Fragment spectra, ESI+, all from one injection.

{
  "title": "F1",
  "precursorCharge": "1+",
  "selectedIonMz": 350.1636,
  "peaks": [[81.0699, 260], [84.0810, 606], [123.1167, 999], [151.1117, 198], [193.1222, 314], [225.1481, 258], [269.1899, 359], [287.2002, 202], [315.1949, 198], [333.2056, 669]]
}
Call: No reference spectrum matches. No confident formula. Low-mass fragments fit 123.1167 C9H15+, 84.0810 C5H10N+, 81.0699 C6H9+. Possible markers: 84.0810 (lysine or pipecolate immonium). Retention time: 2.7 min.

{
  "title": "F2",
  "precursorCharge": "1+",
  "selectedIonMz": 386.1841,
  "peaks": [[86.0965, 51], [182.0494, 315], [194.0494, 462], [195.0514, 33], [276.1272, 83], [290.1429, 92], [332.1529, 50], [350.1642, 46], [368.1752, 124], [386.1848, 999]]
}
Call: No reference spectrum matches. Tentative formulas, best first: C18H29ClN3O4+ (score 0.12, explains 96%). Mass differences fit H2O to 368.1752, 3 H2O to 332.1529. Low-mass fragments fit 86.0965 C5H12N+. Retention time: 2.5 min.

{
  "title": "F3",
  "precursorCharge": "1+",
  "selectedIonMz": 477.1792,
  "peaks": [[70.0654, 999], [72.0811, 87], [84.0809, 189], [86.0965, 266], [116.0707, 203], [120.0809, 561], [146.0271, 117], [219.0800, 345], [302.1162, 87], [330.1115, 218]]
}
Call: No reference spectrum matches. No confident formula. Low-mass fragments fit 120.0809 C8H10N+, 116.0707 C5H10NO2+, 86.0965 C5H12N+, 84.0809 C5H10N+, 72.0811 C4H10N+, 70.0654 C4H8N+. Possible markers: 120.0809 (phenylalanine immonium), 86.0965 (leucine or isoleucine immonium), 84.0809 (lysine or pipecolate immonium). Retention time: 2.5 min.

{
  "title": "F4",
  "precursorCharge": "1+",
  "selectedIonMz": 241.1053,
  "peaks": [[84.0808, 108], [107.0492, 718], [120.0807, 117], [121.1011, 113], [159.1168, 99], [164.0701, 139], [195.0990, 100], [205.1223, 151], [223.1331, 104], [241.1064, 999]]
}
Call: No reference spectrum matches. No confident formula. Mass differences fit CH2O2 to 195.0990. Low-mass fragments fit 121.1011 C9H13+, 120.0807 C8H10N+, 84.0808 C5H10N+. Possible markers: 120.0807 (phenylalanine immonium), 84.0808 (lysine or pipecolate immonium). Retention time: 2.5 min.

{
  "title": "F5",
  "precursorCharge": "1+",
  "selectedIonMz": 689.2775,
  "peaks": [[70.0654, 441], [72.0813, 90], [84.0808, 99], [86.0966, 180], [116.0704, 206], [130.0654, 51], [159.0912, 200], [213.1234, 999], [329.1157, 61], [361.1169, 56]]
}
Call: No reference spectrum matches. No confident formula. Low-mass fragments fit 159.0912 C10H11N2+, 130.0654 C9H8N+, 116.0704 C5H10NO2+, 86.0966 C5H12N+, 84.0808 C5H10N+, 72.0813 C4H10N+, 70.0654 C4H8N+. Possible markers: 159.0912 (tryptophan immonium), 86.0966 (leucine or isoleucine immonium), 70.0654 (proline immonium). Retention time: 2.6 min.

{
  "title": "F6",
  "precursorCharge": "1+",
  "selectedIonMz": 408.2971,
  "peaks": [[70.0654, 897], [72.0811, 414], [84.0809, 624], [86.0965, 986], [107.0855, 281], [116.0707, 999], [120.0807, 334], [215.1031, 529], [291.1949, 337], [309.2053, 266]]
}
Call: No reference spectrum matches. No confident formula. Low-mass fragments fit 120.0807 C8H10N+, 116.0707 C5H10NO2+, 107.0855 C8H11+, 86.0965 C5H12N+, 84.0809 C5H10N+, 72.0811 C4H10N+, 70.0654 C4H8N+. Possible markers: 120.0807 (phenylalanine immonium), 86.0965 (leucine or isoleucine immonium), 84.0809 (lysine or pipecolate immonium). Retention time: 2.6 min.

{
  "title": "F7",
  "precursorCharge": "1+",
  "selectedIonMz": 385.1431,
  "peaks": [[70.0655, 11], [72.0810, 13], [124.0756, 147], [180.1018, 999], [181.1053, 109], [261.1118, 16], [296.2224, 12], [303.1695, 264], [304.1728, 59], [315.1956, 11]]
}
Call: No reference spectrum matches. Tentative formulas, best first: C17H25N2O6S+ (score 0.16, explains 85%). Retention time: 2.7 min.

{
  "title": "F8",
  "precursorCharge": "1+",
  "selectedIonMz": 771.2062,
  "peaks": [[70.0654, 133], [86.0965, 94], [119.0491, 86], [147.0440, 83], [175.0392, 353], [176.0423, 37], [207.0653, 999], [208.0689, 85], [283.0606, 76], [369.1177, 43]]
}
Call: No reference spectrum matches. No confident formula. Low-mass fragments fit 86.0965 C5H12N+, 70.0654 C4H8N+. Retention time: 2.6 min.

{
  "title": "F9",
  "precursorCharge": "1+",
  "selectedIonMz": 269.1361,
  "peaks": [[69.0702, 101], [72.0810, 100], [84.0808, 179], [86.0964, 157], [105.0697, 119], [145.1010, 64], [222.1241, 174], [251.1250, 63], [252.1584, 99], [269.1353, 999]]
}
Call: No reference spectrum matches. No confident formula. Mass differences fit H2O to 251.1250. Low-mass fragments fit 145.1010 C11H13+, 105.0697 C8H9+, 86.0964 C5H12N+, 84.0808 C5H10N+, 72.0810 C4H10N+, 69.0702 C5H9+. Possible markers: 86.0964 (leucine or isoleucine immonium), 84.0808 (lysine or pipecolate immonium). Retention time: 2.7 min.

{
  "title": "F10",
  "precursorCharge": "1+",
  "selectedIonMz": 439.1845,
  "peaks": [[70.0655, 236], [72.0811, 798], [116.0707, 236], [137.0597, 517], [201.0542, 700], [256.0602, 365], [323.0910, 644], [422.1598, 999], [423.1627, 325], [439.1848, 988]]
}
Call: C24H27N2O6+; most likely C24H26N2O6 as [M+H]+. No structure assigned. Retention time: 2.6 min.
Annotated peaks: 439.1848: precursor | 422.1598: C24H24NO6+ loss of NH3 | 323.0910: C19H15O5+ | 256.0602: C14H10NO4+ | 201.0542: C12H9O3+ | 137.0597: C8H9O2+ | 116.0707: C5H10NO2+ | 72.0811: C4H10N+ | 70.0655: C4H8N+

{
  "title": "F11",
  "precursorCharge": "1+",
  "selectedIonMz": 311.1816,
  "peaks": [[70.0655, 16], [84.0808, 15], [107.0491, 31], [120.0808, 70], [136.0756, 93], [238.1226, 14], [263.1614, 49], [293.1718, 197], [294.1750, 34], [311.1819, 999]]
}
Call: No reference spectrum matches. Tentative formulas, best first: C12H27N2O7+ (score 0.16, explains 81%). Mass differences fit H2O to 293.1718. Low-mass fragments fit 84.0808 C5H10N+, 70.0655 C4H8N+. Retention time: 2.5 min.

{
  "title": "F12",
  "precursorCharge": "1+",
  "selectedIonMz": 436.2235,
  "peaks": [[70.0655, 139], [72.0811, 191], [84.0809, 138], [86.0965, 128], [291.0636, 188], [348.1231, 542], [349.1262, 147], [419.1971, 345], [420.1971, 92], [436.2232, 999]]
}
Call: C25H30N3O4+; most likely C25H29N3O4 as [M+H]+. No structure assigned. Retention time: 2.5 min.
Chance of each structure for C25H29N3O4 [M+H]+: Cadabicine, O=C1C=Cc2ccc(O)c(c2)Oc2ccc(cc2)C=CC(=O)NCCCNCCCCN1 0.22 | O=C1C=Cc2ccc(cc2)Oc2cc(ccc2O)C=CC(=O)NCCCNCCCCN1 (in silico) 0.06 | none of these 0.72
Annotated peaks: 436.2232: precursor | 419.1971: C25H27N2O4+ loss of NH3 | 348.1231: C21H18NO4+ loss of C4H12N2 | 86.0965: C5H12N+ | 84.0809: C5H10N+ | 72.0811: C4H10N+ | 70.0655: C4H8N+

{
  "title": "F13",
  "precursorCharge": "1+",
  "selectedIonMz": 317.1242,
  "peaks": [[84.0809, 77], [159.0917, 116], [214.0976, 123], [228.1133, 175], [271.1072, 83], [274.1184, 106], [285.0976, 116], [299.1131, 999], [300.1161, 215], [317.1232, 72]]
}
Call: C15H17N4O4+; most likely C15H16N4O4 as [M+H]+. No structure assigned. Likely class: Pteridines and derivatives. This scan alone may not settle the call. Retention time: 2.5 min.
Annotated peaks: 317.1232: precursor | 299.1131: C15H15N4O3+ loss of H2O | 285.0976: C14H13N4O3+ loss of CH4O | 274.1184: C14H16N3O3+ loss of HNCO | 228.1133: C13H14N3O+ loss of C2H3NO3 | 214.0976: C12H12N3O+ | 159.0917: C10H11N2+ | 84.0809: C5H10N+

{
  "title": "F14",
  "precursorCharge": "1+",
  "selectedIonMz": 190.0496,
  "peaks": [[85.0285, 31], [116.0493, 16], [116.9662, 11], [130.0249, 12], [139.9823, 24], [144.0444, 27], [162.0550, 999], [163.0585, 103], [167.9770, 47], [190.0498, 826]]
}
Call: [M+H]+ of C10H7NO3; best candidate, uncertain: Kynurenic acid, O=C(O)c1cc(=O)c2ccccc2[nH]1. Retention time: 2.6 min.
Chance of each structure for C10H7NO3 [M+H]+: Kynurenic acid, O=C(O)c1cc(=O)c2ccccc2[nH]1 0.55 | 8-hydroxy-2-quinolinecarboxylic acid, O=C(O)c1ccc2cccc(O)c2n1 0.05 | none of these 0.40
Annotated peaks: 190.0498: precursor | 162.0550: C9H8NO2+ loss of CO

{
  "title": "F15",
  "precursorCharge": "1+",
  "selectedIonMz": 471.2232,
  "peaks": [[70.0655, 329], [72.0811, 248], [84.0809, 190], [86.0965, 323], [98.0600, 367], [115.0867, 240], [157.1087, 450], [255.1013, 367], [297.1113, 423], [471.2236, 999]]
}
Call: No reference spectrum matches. No confident formula. Low-mass fragments fit 115.0867 C5H11N2O+, 86.0965 C5H12N+, 84.0809 C5H10N+, 72.0811 C4H10N+, 70.0655 C4H8N+. Possible markers: 86.0965 (leucine or isoleucine immonium), 84.0809 (lysine or pipecolate immonium), 70.0655 (proline immonium). Retention time: 2.5 min.

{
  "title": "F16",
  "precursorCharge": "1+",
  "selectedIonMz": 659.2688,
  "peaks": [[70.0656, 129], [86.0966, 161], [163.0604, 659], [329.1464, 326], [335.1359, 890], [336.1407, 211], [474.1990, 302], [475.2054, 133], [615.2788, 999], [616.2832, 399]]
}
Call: Best ion formula, uncertain: C33H40N4NaO9+. This ion alone may not settle the call. Retention time: 2.6 min.
Annotated peaks: 615.2788: C32H40N4NaO7+ loss of CO2 | 474.1990: C25H29N3NaO5+ | 86.0966: C5H12N+ | 70.0656: C4H8N+

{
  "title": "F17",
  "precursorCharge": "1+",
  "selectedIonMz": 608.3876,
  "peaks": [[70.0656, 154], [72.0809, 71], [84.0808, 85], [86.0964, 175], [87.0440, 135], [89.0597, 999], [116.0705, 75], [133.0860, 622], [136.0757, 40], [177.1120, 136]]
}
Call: Likely HO-PEG13-OH, OCCOCCOCCOCCOCCOCCOCCOCCOCCOCCOCCOCCOCCO (C26H54O14, [M+NH4]+). Retention time: 2.5 min.
Chance of each structure for C26H54O14 [M+NH4]+: HO-PEG13-OH, OCCOCCOCCOCCOCCOCCOCCOCCOCCOCCOCCOCCOCCO 0.84 | none of these 0.16
Annotated peaks: 177.1120: C8H17O4+ from *CCOCCOCCOCCO | 133.0860: C6H13O3+ from *CCOCCOCCO | 89.0597: C4H9O2+ from *CCOCCO | 87.0440: C4H7O2+

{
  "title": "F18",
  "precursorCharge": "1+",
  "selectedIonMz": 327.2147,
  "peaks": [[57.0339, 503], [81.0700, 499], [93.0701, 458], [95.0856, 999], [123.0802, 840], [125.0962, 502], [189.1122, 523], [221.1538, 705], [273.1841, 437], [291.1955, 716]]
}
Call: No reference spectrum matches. No confident formula. Mass differences fit 3 H2O to 273.1841. Low-mass fragments fit 95.0856 C7H11+, 93.0701 C7H9+, 81.0700 C6H9+, 57.0339 C3H5O+. Retention time: 2.5 min.

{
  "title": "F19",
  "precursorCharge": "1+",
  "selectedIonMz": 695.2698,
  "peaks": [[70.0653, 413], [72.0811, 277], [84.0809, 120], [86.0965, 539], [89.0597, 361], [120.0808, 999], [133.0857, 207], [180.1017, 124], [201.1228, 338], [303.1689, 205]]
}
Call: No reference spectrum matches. Tentative formulas, best first: C25H47N2O20+ (score 0.20, explains 93%). Low-mass fragments fit 120.0808 C8H10N+, 89.0597 C4H9O2+, 86.0965 C5H12N+, 84.0809 C5H10N+, 72.0811 C4H10N+, 70.0653 C4H8N+. Possible markers: 120.0808 (phenylalanine immonium), 89.0597 (polyethylene glycol unit), 86.0965 (leucine or isoleucine immonium). Retention time: 2.7 min.

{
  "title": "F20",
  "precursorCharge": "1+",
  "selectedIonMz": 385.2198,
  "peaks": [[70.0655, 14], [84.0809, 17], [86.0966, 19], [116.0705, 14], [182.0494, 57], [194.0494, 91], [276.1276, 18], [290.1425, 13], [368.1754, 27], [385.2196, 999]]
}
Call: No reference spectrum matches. No confident formula. Low-mass fragments fit 116.0705 C5H10NO2+, 86.0966 C5H12N+, 84.0809 C5H10N+, 70.0655 C4H8N+. Possible markers: 86.0966 (leucine or isoleucine immonium), 84.0809 (lysine or pipecolate immonium), 70.0655 (proline immonium). Retention time: 2.5 min.

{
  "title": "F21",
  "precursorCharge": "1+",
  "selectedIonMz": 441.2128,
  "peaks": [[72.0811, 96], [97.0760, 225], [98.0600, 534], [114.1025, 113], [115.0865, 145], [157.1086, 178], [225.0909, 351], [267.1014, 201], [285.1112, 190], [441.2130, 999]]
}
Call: C23H29N4O5+; most likely C23H28N4O5 as [M+H]+. No structure assigned. Retention time: 2.5 min.
Chance of each structure for C23H28N4O5 [M+H]+: N=C(N)NCCCCNC(=O)C1c2cc(CCC(=O)O)ccc2OC1c1ccc(O)cc1 (in silico) 0.13 | N=C(N)NCCCCNC(=O)C1C(c2ccc(O)cc2)C(C(=O)O)C1c1ccc(O)cc1 (in silico) 0.03 | none of these 0.84
Annotated peaks: 441.2130: precursor | 285.1112: C17H17O4+ | 267.1014: C17H15O3+ | 225.0909: C15H13O2+ | 157.1086: C6H13N4O+ | 115.0865: C5H11N2O+ | 114.1025: C5H12N3+ | 98.0600: C5H8NO+ | 97.0760: C5H9N2+ | 72.0811: C4H10N+

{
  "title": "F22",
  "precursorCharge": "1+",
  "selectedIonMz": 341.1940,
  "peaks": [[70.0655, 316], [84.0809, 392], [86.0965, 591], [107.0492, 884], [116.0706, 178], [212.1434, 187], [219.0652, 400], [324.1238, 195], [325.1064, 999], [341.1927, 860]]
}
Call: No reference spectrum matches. No confident formula. Low-mass fragments fit 116.0706 C5H10NO2+, 86.0965 C5H12N+, 84.0809 C5H10N+, 70.0655 C4H8N+. Possible markers: 86.0965 (leucine or isoleucine immonium), 84.0809 (lysine or pipecolate immonium), 70.0655 (proline immonium). Retention time: 2.6 min.

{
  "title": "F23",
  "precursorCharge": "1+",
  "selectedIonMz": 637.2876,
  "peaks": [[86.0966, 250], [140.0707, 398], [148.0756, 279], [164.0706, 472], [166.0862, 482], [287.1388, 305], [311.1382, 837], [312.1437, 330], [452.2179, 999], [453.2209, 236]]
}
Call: Best ion formula, uncertain: C33H41N4O9+. Retention time: 2.5 min.
Annotated peaks: 452.2179: C25H30N3O5+ | 311.1382: C18H19N2O3+ | 287.1388: C16H19N2O3+ | 166.0862: C9H12NO2+ | 164.0706: C9H10NO2+ | 148.0756: C9H10NO+ | 140.0707: C7H10NO2+ | 86.0966: C5H12N+

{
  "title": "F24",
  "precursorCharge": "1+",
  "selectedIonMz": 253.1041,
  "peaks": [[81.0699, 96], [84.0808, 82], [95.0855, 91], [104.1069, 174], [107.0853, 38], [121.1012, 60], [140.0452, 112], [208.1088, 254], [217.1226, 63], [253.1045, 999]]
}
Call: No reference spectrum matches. No confident formula. Low-mass fragments fit 121.1012 C9H13+, 107.0853 C8H11+, 104.1069 C5H14NO+, 95.0855 C7H11+, 84.0808 C5H10N+, 81.0699 C6H9+. Possible markers: 104.1069 (choline), 84.0808 (lysine or pipecolate immonium). Retention time: 2.6 min.

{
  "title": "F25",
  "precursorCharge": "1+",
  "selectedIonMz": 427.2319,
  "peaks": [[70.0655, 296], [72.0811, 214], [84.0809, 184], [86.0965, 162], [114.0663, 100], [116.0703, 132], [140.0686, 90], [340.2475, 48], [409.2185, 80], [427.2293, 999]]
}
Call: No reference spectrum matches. No confident formula. Low-mass fragments fit 116.0703 C5H10NO2+, 86.0965 C5H12N+, 84.0809 C5H10N+, 72.0811 C4H10N+, 70.0655 C4H8N+. Possible markers: 86.0965 (leucine or isoleucine immonium), 84.0809 (lysine or pipecolate immonium), 70.0655 (proline immonium). Retention time: 2.6 min.

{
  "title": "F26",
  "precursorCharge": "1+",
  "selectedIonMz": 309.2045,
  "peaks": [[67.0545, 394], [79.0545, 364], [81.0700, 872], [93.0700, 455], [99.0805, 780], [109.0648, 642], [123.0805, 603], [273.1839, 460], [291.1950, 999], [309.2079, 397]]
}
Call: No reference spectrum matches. No confident formula. Mass differences fit H2O to 291.1950, 2 H2O to 273.1839. Low-mass fragments fit 93.0700 C7H9+, 81.0700 C6H9+, 79.0545 C6H7+, 67.0545 C5H7+. Retention time: 2.5 min.

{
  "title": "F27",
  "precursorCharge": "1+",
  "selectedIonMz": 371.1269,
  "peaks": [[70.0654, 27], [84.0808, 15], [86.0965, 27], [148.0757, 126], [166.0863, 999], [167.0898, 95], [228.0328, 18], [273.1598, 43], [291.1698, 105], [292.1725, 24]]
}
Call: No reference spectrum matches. Tentative formulas, best first: C16H23N2O6S+ (score 0.35, explains 89%). Mass differences fit SO3 to 291.1698. Retention time: 2.5 min.

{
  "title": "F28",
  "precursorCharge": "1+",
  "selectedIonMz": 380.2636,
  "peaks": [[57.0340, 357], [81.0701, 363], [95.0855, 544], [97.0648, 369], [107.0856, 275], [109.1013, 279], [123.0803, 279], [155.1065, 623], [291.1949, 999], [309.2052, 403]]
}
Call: Best ion formula, uncertain: C18H38NO7+. Retention time: 2.5 min.
Annotated peaks: 309.2052: C18H29O4+ loss of H9NO3 | 291.1949: C18H27O3+ loss of H11NO4 | 155.1065: C9H15O2+ | 123.0803: C8H11O+ | 109.1013: C8H13+ | 107.0856: C8H11+ | 97.0648: C6H9O+ | 95.0855: C7H11+ | 81.0701: C6H9+ | 57.0340: C3H5O+

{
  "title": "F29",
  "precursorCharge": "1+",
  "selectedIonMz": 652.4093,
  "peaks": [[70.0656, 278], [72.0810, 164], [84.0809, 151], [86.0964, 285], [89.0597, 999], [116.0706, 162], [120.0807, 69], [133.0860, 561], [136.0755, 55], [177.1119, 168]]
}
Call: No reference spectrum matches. No confident formula. Low-mass fragments fit 120.0807 C8H10N+, 116.0706 C5H10NO2+, 89.0597 C4H9O2+, 86.0964 C5H12N+, 84.0809 C5H10N+, 72.0810 C4H10N+, 70.0656 C4H8N+. Possible markers: 89.0597 (polyethylene glycol unit), 86.0964 (leucine or isoleucine immonium), 84.0809 (lysine or pipecolate immonium). Retention time: 2.6 min.

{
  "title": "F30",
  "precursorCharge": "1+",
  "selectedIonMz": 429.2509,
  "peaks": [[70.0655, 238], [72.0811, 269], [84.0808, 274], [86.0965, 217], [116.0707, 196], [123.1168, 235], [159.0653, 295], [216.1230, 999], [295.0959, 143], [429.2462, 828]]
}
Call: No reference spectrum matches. Tentative formulas, best first: C23H33N4O4+ (score 0.09, explains 95%). Low-mass fragments fit 123.1168 C9H15+, 116.0707 C5H10NO2+, 86.0965 C5H12N+, 84.0808 C5H10N+, 72.0811 C4H10N+, 70.0655 C4H8N+. Possible markers: 86.0965 (leucine or isoleucine immonium), 84.0808 (lysine or pipecolate immonium), 70.0655 (proline immonium). Retention time: 2.6 min.

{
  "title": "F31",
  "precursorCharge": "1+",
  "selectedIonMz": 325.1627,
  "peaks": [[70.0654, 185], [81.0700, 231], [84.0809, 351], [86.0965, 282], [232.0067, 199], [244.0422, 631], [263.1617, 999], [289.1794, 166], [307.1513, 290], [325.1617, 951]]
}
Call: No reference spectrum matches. No confident formula. Mass differences fit H2O to 307.1513. Low-mass fragments fit 86.0965 C5H12N+, 84.0809 C5H10N+, 81.0700 C6H9+, 70.0654 C4H8N+. Possible markers: 86.0965 (leucine or isoleucine immonium), 84.0809 (lysine or pipecolate immonium), 70.0654 (proline immonium). Retention time: 2.5 min.

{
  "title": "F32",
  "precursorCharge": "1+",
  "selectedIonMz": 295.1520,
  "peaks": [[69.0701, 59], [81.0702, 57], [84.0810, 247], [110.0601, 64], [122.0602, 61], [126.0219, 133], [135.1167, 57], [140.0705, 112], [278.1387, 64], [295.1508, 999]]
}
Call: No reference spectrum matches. No confident formula. Low-mass fragments fit 135.1167 C10H15+, 84.0810 C5H10N+, 81.0702 C6H9+, 69.0701 C5H9+. Possible markers: 84.0810 (lysine or pipecolate immonium). Retention time: 2.6 min.

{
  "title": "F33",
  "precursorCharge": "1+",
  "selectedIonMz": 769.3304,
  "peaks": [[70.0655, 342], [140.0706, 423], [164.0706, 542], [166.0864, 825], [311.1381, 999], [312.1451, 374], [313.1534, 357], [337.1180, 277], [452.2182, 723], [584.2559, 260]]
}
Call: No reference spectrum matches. No confident formula. Low-mass fragments fit 70.0655 C4H8N+. Possible markers: 70.0655 (proline immonium). Retention time: 2.5 min.

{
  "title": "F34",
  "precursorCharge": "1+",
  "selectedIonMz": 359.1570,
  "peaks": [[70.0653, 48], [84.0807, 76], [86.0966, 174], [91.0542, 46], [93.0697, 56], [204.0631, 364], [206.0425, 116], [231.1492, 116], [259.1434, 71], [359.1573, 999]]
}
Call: C17H24N2NaO5+; most likely C17H24N2O5 as [M+Na]+. No structure assigned. This scan alone may not settle the call. Retention time: 2.6 min.
Annotated peaks: 359.1573: precursor | 231.1492: C14H19N2O+ | 206.0425: C8H9NNaO4+ | 204.0631: C9H11NNaO3+ | 93.0697: C7H9+ | 91.0542: C7H7+ | 86.0966: C5H12N+ | 84.0807: C5H10N+ | 70.0653: C4H8N+

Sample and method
Species: Mus musculus
Acquired on: Q Exactive
Preparation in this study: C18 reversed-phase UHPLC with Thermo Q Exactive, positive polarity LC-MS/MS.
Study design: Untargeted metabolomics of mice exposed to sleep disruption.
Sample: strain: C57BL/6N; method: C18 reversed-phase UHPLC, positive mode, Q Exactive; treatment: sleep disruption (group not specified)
Study: ONR MouseStudy
Tags: Sleep disruption
